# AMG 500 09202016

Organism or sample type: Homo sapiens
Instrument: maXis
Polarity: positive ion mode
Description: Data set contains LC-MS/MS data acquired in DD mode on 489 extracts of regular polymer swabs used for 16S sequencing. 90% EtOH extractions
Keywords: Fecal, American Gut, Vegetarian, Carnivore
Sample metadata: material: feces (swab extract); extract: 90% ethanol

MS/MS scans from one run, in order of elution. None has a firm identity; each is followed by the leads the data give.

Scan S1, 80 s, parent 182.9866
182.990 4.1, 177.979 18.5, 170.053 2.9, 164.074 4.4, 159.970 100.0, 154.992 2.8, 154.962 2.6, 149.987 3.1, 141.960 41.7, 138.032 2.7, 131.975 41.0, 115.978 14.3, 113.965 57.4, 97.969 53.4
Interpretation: Reads as inorganic or metal-containing ion. Confidence 0.80.

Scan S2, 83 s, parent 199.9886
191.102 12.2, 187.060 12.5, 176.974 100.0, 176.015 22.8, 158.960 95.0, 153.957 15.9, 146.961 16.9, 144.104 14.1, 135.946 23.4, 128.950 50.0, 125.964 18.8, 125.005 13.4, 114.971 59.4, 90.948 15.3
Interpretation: Reads as inorganic or metal-containing ion. Confidence 0.80.

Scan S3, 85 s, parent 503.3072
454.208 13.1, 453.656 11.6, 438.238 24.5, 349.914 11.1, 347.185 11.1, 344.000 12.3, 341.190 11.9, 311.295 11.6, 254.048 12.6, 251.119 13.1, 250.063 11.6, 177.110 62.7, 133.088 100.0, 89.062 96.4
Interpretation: Likely undecaethylene glycol, OCCOCCOCCOCCOCCOCCOCCOCCOCCOCCOCCO (C22H46O12, [M+H]+). Some main peaks are unassigned, so the spectrum may be mixed.

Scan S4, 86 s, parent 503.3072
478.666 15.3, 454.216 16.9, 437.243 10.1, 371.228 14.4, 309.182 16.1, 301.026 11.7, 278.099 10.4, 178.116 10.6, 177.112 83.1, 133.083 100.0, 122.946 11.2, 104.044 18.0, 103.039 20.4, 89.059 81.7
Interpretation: Tentative composition C22H47O12+.

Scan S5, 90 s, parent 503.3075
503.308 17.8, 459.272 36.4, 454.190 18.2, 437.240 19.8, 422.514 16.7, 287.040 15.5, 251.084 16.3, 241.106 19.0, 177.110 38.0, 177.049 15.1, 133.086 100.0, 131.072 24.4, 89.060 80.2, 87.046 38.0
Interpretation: Likely undecaethylene glycol, OCCOCCOCCOCCOCCOCCOCCOCCOCCOCCOCCO (C22H46O12, [M+H]+).

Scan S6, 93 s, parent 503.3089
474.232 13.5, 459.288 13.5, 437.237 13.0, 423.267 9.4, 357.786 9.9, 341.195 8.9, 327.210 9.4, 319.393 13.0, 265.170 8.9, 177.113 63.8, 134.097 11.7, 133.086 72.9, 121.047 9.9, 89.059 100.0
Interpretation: Likely undecaethylene glycol, OCCOCCOCCOCCOCCOCCOCCOCCOCCOCCOCCO (C22H46O12, [M+H]+). Class: Organooxygen compounds. Confidence 0.85.
Ranked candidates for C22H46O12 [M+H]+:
  undecaethylene glycol, OCCOCCOCCOCCOCCOCCOCCOCCOCCOCCOCCO (0.85)
  other (0.15)
Fragment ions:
  437.237 C20H37O10+ (loss of C2H10O2)
  177.113 C8H17O4+ (*CCOCCOCCOCCO)
  133.086 C6H13O3+ (*CCOCCOCCO)
  89.059 C4H9O2+ (*CCOCCO)

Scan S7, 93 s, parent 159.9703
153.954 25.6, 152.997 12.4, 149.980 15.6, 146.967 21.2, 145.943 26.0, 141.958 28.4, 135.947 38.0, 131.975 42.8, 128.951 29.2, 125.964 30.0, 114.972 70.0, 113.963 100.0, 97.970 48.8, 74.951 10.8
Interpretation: Reads as inorganic or metal-containing ion. Confidence 0.80.

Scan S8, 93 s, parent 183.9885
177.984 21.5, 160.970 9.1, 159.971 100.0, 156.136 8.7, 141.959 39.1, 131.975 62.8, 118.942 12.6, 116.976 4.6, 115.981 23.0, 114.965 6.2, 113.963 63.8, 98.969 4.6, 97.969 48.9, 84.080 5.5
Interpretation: Reads as inorganic or metal-containing ion. Confidence 0.80.

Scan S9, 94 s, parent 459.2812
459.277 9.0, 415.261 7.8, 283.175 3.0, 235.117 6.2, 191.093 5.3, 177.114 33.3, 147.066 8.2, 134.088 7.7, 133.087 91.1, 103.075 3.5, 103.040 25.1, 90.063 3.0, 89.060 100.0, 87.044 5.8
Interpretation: Likely decaethylene glycol, OCCOCCOCCOCCOCCOCCOCCOCCOCCOCCO (C20H42O11, [M+H]+). Confidence 0.77.
Ranked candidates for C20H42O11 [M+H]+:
  decaethylene glycol, OCCOCCOCCOCCOCCOCCOCCOCCOCCOCCO (0.77)
  other (0.23)
Fragment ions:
  459.277 C20H43O11+ (precursor)
  191.093 C8H15O5+
  177.114 C8H17O4+ (*CCOCCOCCOCCO)
  147.066 C6H11O4+
  133.087 C6H13O3+ (*CCOCCOCCO)
  103.040 C4H7O3+
  89.060 C4H9O2+ (*CCOCCO)
  87.044 C4H7O2+

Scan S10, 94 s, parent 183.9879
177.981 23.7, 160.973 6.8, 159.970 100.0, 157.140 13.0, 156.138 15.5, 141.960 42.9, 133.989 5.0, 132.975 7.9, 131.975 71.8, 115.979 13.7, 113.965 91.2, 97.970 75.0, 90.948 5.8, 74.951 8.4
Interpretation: Reads as inorganic or metal-containing ion. Confidence 0.80.

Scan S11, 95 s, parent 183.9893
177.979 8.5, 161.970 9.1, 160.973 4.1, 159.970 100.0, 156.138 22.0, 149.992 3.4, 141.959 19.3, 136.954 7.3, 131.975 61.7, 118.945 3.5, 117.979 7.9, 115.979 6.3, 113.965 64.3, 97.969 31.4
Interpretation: Reads as inorganic or metal-containing ion. Confidence 0.80.

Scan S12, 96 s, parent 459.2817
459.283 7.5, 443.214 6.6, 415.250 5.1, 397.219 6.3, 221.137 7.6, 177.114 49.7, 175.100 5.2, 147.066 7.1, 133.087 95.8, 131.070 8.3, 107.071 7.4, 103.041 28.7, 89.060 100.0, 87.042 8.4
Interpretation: Likely decaethylene glycol, OCCOCCOCCOCCOCCOCCOCCOCCOCCOCCO (C20H42O11, [M+H]+). Class: Organooxygen compounds. Confidence 0.76.
Ranked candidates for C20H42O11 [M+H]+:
  decaethylene glycol, OCCOCCOCCOCCOCCOCCOCCOCCOCCOCCO (0.76)
  other (0.24)
Fragment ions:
  459.283 C20H43O11+ (precursor)
  177.114 C8H17O4+ (*CCOCCOCCOCCO)
  147.066 C6H11O4+
  133.087 C6H13O3+ (*CCOCCOCCO)
  131.070 C6H11O3+
  107.071 C4H11O3+ (*OCCOCCO)
  103.041 C4H7O3+
  89.060 C4H9O2+ (*CCOCCO)

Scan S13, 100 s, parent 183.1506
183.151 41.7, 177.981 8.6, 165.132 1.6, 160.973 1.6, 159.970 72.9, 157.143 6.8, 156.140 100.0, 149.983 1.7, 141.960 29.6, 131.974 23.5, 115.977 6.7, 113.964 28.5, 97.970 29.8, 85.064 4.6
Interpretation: Ion C10H19N2O+, likely [M+H]+ of C10H18N2O; structure open. Some main peaks are unassigned, so the spectrum may be mixed.

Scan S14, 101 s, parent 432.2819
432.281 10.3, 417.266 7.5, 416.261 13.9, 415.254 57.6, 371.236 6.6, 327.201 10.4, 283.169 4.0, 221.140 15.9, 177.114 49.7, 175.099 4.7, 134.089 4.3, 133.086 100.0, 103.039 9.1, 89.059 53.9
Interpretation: Likely Nonaethylene glycol, OCCOCCOCCOCCOCCOCCOCCOCCOCCO (C18H38O10, [M+NH4]+). Confidence 0.84.
Ranked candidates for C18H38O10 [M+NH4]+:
  Nonaethylene glycol, OCCOCCOCCOCCOCCOCCOCCOCCOCCO (0.84)
  other (0.16)
Fragment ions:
  432.281 C18H42NO10+ (precursor)
  415.254 C18H39O10+ (loss of NH3)
  327.201 C14H31O8+ (*OCCOCCOCCOCCOCCOCCOCCO)
  221.140 C10H21O5+ (*CCOCCOCCOCCOCCO)
  177.114 C8H17O4+ (*CCOCCOCCOCCO)
  175.099 C8H15O4+
  133.086 C6H13O3+ (*CCOCCOCCO)
  103.039 C4H7O3+
  89.059 C4H9O2+ (*CCOCCO)

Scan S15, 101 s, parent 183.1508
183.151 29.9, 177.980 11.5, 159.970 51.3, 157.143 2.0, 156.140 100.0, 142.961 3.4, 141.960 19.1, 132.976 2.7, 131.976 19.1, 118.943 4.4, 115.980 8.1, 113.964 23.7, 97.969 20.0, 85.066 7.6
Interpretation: Ion C10H19N2O+, likely [M+H]+ of C10H18N2O; structure open. Some main peaks are unassigned, so the spectrum may be mixed.

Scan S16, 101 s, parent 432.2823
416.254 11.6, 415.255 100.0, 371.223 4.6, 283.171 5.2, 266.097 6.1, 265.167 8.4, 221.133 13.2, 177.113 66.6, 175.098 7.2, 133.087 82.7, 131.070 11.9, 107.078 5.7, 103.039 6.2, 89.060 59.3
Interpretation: Likely Nonaethylene glycol, OCCOCCOCCOCCOCCOCCOCCOCCOCCO (C18H38O10, [M+NH4]+). Class: Organooxygen compounds. Confidence 0.82.
Ranked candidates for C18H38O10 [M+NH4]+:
  Nonaethylene glycol, OCCOCCOCCOCCOCCOCCOCCOCCOCCO (0.82)
  other (0.18)
Fragment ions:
  416.254 C17H38NO10+ (loss of CH4)
  415.255 C18H39O10+ (loss of NH3)
  221.133 C17H17+
  177.113 C8H17O4+ (*CCOCCOCCOCCO)
  175.098 C8H15O4+
  133.087 C6H13O3+ (*CCOCCOCCO)
  103.039 C4H7O3+
  89.060 C4H9O2+ (*CCOCCO)

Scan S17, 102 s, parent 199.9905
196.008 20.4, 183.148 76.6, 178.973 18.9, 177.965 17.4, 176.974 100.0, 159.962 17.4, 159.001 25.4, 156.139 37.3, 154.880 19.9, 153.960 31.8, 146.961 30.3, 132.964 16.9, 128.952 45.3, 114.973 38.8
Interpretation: Reads as inorganic or metal-containing ion. This scan alone may not settle the call. Confidence 0.78.

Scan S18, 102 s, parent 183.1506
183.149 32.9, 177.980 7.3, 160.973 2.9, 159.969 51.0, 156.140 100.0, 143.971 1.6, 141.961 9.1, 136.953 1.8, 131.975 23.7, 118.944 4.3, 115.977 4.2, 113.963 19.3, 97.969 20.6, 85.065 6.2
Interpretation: Ion C10H19N2O+, likely [M+H]+ of C10H18N2O; structure open.

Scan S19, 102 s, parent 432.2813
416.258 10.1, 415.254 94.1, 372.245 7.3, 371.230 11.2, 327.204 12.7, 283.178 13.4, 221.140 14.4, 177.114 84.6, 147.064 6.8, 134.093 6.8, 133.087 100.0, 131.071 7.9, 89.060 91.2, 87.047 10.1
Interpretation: Likely Nonaethylene glycol, OCCOCCOCCOCCOCCOCCOCCOCCOCCO (C18H38O10, [M+NH4]+). Confidence 0.83.
Ranked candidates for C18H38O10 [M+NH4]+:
  Nonaethylene glycol, OCCOCCOCCOCCOCCOCCOCCOCCOCCO (0.83)
  other (0.17)
Fragment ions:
  415.254 C18H39O10+ (loss of NH3)
  371.230 C16H35O9+ (*OCCOCCOCCOCCOCCOCCOCCOCCO)
  327.204 C14H31O8+ (*OCCOCCOCCOCCOCCOCCOCCO)
  283.178 C12H27O7+ (*OCCOCCOCCOCCOCCOCCO)
  221.140 C10H21O5+ (*CCOCCOCCOCCOCCO)
  177.114 C8H17O4+ (*CCOCCOCCOCCO)
  133.087 C6H13O3+ (*CCOCCOCCO)
  131.071 C6H11O3+
  89.060 C4H9O2+ (*CCOCCO)

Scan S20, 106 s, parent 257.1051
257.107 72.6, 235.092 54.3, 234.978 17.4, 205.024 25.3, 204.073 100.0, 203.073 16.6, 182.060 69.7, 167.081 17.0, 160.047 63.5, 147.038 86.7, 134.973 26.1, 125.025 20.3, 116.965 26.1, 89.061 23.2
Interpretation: Neutral losses: 3 H2O to 203.073. Fragments with one fitting formula: 89.061 C4H9O2+.

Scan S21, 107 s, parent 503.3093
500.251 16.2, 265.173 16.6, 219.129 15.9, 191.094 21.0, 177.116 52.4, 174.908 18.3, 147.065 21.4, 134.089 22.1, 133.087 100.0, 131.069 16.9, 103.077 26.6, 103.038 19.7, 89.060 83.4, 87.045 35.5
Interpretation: Likely undecaethylene glycol, OCCOCCOCCOCCOCCOCCOCCOCCOCCOCCOCCO (C22H46O12, [M+H]+).

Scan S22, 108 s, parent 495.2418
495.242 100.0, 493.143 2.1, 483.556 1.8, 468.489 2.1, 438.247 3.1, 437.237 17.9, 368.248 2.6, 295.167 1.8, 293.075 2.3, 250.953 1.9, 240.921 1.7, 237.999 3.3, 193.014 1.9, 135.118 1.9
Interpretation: Tentative composition C20H40NaO12+. This scan alone may not settle the call. Confidence 0.71.
Fragment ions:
  495.242 C20H40NaO12+ (precursor)
  293.075 C7H17O12+
  193.014 C9H5O5+
  135.118 C10H15+

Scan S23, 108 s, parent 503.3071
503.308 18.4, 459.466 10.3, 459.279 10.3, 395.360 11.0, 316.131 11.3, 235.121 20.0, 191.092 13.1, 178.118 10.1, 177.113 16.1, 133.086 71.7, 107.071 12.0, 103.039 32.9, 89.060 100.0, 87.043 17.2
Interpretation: Likely undecaethylene glycol, OCCOCCOCCOCCOCCOCCOCCOCCOCCOCCOCCO (C22H46O12, [M+H]+). Confidence 0.85.
Ranked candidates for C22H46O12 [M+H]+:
  undecaethylene glycol, OCCOCCOCCOCCOCCOCCOCCOCCOCCOCCOCCO (0.85)
  other (0.15)
Fragment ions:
  503.308 C22H47O12+ (precursor)
  459.279 C20H43O11+ (loss of C2H4O)
  235.121 C10H19O6+
  191.092 C8H15O5+
  177.113 C8H17O4+ (*CCOCCOCCOCCO)
  133.086 C6H13O3+ (*CCOCCOCCO)
  107.071 C4H11O3+ (*OCCOCCO)
  103.039 C4H7O3+
  89.060 C4H9O2+ (*CCOCCO)
  87.043 C4H7O2+

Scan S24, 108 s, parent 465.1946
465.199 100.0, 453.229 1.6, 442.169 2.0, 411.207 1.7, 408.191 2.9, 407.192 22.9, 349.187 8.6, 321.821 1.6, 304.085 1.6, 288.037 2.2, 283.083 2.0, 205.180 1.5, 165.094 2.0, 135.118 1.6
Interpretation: Fragments with one fitting formula: 135.118 C10H15+.

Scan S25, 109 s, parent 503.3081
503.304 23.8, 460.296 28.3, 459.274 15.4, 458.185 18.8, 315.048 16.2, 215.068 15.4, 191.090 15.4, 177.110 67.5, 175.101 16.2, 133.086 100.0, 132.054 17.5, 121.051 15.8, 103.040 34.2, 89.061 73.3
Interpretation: Likely undecaethylene glycol, OCCOCCOCCOCCOCCOCCOCCOCCOCCOCCOCCO (C22H46O12, [M+H]+). Some main peaks are unassigned, so the spectrum may be mixed.

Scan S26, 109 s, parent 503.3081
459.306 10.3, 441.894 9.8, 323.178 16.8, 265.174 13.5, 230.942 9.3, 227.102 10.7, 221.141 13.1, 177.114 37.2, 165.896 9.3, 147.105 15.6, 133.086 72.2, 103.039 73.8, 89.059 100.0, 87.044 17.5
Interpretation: Likely undecaethylene glycol, OCCOCCOCCOCCOCCOCCOCCOCCOCCOCCOCCO (C22H46O12, [M+H]+). Confidence 0.85.
Ranked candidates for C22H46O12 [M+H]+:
  undecaethylene glycol, OCCOCCOCCOCCOCCOCCOCCOCCOCCOCCOCCO (0.85)
  other (0.15)
Fragment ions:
  221.141 C10H21O5+ (*CCOCCOCCOCCOCCO)
  177.114 C8H17O4+ (*CCOCCOCCOCCO)
  133.086 C6H13O3+ (*CCOCCOCCO)
  103.039 C4H7O3+
  89.059 C4H9O2+ (*CCOCCO)
  87.044 C4H7O2+

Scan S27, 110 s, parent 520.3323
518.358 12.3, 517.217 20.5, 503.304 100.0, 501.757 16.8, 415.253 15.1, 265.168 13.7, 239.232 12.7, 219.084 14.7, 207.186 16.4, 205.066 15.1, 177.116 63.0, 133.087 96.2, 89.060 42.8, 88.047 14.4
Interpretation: Tentative composition C22H50NO12+.

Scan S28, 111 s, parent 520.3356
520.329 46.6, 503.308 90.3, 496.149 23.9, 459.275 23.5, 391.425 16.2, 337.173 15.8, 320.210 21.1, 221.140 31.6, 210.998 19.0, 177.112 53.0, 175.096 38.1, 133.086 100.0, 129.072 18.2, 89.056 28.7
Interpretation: Likely undecaethylene glycol, OCCOCCOCCOCCOCCOCCOCCOCCOCCOCCOCCO (C22H46O12, [M+NH4]+).

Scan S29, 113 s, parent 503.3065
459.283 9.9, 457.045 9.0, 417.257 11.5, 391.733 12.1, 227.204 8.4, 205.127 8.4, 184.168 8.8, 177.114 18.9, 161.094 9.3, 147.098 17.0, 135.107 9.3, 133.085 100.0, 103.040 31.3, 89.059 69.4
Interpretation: The ion is C22H47O12+.
